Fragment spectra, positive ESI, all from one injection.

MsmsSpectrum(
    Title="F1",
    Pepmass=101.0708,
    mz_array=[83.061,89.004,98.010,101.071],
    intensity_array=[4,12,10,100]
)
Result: C4H9N2O+; most likely C4H8N2O as [M+H]+. No structure assigned. Retention 13.0 min.

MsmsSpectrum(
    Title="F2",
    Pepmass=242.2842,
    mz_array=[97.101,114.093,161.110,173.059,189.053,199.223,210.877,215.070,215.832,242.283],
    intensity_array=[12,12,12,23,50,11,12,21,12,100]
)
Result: Best ion formula, uncertain: C16H36N+. Some main peaks are unassigned, so the spectrum may be mixed. Retention 12.9 min.

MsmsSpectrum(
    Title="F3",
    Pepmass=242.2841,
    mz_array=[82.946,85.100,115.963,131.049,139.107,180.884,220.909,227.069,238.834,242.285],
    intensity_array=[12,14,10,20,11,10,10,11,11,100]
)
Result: Best ion formula, uncertain: C16H36N+. Retention 12.8 min.

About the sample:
Organism: Citrus sinensis
MS platform: maXis 4G
Preparation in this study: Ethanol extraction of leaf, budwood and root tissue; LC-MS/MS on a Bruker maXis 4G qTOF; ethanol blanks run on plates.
Material: Budwood
Disease rating: 1.5
Health: Survivor
Genotype: rootstock Sour Orange
Setting: orchard grove
Strain: Parson Brown scion
Extract: ethanol
Title: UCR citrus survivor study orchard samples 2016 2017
